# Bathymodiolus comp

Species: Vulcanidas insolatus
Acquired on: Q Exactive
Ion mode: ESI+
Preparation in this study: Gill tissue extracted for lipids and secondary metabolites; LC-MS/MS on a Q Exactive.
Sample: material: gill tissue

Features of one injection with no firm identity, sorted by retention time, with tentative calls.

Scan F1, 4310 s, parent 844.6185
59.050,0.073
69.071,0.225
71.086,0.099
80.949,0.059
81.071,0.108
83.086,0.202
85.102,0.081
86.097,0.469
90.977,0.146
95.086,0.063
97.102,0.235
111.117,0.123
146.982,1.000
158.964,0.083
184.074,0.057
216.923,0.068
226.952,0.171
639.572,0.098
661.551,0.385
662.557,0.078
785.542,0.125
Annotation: Small ions: 111.117 C8H15+, 97.102 C7H13+, 95.086 C7H11+, 86.097 C5H12N+, 85.102 C6H13+, 83.086 C6H11+, 81.071 C6H9+, 71.086 C5H11+, 69.071 C5H9+, 59.050 C3H7O+.

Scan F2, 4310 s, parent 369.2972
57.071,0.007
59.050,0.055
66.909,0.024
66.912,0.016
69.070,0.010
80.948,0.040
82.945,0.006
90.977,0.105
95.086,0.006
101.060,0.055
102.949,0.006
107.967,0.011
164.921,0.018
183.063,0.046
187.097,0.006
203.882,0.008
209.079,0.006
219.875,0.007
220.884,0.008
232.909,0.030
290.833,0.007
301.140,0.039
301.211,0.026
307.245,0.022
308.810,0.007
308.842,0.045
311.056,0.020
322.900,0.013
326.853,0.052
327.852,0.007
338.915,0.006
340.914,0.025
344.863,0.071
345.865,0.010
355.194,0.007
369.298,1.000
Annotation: Small ions: 101.060 C5H9O2+, 95.086 C7H11+, 69.070 C5H9+.

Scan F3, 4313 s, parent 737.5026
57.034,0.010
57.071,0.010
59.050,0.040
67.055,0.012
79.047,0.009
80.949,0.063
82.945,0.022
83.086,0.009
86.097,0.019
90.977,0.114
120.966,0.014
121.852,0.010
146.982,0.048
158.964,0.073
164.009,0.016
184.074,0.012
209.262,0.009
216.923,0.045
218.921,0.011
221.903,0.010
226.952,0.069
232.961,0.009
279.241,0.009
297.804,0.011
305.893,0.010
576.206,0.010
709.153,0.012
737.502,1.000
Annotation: Small ions: 86.097 C5H12N+, 83.086 C6H11+, 67.055 C5H7+, 59.050 C3H7O+.

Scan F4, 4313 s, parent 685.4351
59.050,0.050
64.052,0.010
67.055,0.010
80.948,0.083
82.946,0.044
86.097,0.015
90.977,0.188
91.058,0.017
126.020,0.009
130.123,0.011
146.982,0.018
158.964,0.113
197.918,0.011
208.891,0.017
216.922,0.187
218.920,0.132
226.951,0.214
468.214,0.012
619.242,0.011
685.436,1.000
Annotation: Small ions: 130.123 C7H16NO+, 86.097 C5H12N+, 59.050 C3H7O+.

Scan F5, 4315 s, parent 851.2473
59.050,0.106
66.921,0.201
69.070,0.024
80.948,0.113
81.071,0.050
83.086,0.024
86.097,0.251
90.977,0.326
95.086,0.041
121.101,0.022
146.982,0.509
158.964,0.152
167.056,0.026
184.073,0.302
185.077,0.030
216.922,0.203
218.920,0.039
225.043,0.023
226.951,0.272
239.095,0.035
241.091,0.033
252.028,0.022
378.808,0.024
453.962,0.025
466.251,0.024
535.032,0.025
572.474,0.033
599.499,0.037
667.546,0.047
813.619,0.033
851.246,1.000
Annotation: Small ions: 167.056 C6H7N4O2+, 95.086 C7H11+, 86.097 C5H12N+, 81.071 C6H9+, 59.050 C3H7O+.

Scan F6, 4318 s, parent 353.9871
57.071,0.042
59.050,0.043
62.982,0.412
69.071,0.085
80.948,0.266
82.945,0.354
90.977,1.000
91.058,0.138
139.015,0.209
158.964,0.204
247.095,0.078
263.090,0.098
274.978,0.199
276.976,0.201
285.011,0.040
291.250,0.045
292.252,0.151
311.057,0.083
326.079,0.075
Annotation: Likely inorganic or metal-containing ion.

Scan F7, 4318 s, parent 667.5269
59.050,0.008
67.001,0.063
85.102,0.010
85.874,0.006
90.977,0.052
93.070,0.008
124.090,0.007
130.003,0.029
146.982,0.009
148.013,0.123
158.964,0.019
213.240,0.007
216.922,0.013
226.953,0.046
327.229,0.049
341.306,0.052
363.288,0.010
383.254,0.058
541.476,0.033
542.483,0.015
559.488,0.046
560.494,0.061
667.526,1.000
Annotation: Small ions: 93.070 C7H9+, 85.102 C6H13+, 59.050 C3H7O+.

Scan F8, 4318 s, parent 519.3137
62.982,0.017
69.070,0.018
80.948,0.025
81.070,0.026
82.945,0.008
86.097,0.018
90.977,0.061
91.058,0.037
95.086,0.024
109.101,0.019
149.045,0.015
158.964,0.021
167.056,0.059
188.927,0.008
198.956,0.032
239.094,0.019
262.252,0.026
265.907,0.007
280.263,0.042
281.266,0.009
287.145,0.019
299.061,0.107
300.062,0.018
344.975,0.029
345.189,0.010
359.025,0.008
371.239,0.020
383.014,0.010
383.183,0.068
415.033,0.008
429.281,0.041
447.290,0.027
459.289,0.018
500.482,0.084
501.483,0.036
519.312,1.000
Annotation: Small ions: 149.045 C5H9O5+, 109.101 C8H13+, 95.086 C7H11+, 86.097 C5H12N+, 81.070 C6H9+, 69.070 C5H9+.

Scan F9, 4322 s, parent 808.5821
57.071,0.094 [C4H9+]
71.086,0.058 [C5H11+]
80.948,0.050
83.086,0.042 [C6H11+]
86.097,0.354 [C5H12N+]
90.977,0.110
95.086,0.063 [C7H11+]
146.982,1.000 [C2H5NaO4P+]
158.964,0.066
184.073,0.219
216.922,0.127
226.951,0.137
313.275,0.063 [C19H37O3+]
603.532,0.134 [C37H72NaO4+]
625.515,0.388
626.519,0.048
749.525,0.043
Annotation: Ion C44H84NNaO8P+, likely [M+Na]+ of C44H84NO8P; structure open. Likely class: Glycerophospholipids.

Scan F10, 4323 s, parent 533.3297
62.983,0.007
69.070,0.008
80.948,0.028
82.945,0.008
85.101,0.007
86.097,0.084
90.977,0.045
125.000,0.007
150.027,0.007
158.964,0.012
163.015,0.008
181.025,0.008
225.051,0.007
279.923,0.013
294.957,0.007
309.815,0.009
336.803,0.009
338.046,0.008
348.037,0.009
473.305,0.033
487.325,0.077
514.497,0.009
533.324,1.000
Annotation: Small ions: 86.097 C5H12N+, 85.101 C6H13+, 69.070 C5H9+.

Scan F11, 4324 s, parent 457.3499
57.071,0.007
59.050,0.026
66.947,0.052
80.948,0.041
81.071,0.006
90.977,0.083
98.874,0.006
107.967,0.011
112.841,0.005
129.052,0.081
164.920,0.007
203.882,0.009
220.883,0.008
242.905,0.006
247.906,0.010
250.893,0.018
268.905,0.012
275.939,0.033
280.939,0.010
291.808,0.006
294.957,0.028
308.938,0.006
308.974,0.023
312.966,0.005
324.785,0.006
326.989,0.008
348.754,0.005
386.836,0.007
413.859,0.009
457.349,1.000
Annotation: Small ions: 81.071 C6H9+, 59.050 C3H7O+, 57.071 C4H9+.

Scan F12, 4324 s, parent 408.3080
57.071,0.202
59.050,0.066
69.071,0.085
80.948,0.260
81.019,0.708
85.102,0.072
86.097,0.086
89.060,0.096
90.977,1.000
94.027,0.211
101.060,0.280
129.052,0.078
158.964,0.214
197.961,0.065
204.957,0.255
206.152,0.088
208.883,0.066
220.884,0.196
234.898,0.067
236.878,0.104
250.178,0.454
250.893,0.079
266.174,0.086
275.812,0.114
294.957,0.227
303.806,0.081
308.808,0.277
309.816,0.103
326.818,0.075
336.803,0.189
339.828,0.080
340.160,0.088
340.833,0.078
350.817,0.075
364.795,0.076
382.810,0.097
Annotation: Small ions: 101.060 C5H9O2+, 89.060 C4H9O2+, 86.097 C5H12N+, 85.102 C6H13+, 69.071 C5H9+, 59.050 C3H7O+, 57.071 C4H9+.

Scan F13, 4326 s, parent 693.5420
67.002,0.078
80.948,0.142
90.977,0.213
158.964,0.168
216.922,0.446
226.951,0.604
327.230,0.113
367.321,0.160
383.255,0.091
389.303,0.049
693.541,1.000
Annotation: Likely inorganic or metal-containing ion.

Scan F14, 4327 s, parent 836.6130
86.097,0.304 [C5H12N+]
95.086,0.043 [C7H11+]
146.982,1.000 [C2H5NaO4P+]
184.073,0.068
631.565,0.158 [C39H76NaO4+]
653.547,0.346
654.550,0.081
Annotation: Ion C46H88NNaO8P+, likely [M+Na]+ of C46H88NO8P; structure open. Likely class: Glycerophospholipids.

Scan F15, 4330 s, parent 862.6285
81.070,0.043 [C6H9+]
86.097,0.313 [C5H12N+]
95.086,0.044 [C7H11+]
146.982,1.000 [C2H5NaO4P+]
367.320,0.048 [C21H44NaO3+]
657.581,0.151 [C41H78NaO4+]
679.563,0.451
680.566,0.104
Annotation: Tentative composition C48H90NNaO8P+.

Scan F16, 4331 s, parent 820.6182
57.034,0.087 [C3H5O+]
57.071,0.224 [C4H9+]
69.071,0.183 [C5H9+]
71.086,0.158 [C5H11+]
80.948,0.044
81.070,0.066 [C6H9+]
83.086,0.241 [C6H11+]
85.102,0.141 [C6H13+]
86.097,0.490 [C5H12N+]
90.977,0.112
95.086,0.079 [C7H11+]
97.102,0.240 [C7H13+]
109.101,0.049 [C8H13+]
111.117,0.122 [C8H15+]
146.982,1.000 [C2H5NaO4P+]
158.964,0.066
184.073,0.085
216.923,0.101
218.920,0.048
226.951,0.182
615.571,0.183
637.554,0.262
638.554,0.065
761.542,0.172
Annotation: Tentatively the lipid PC O-38:3 (C46H88NO7P, [M+Na]+).
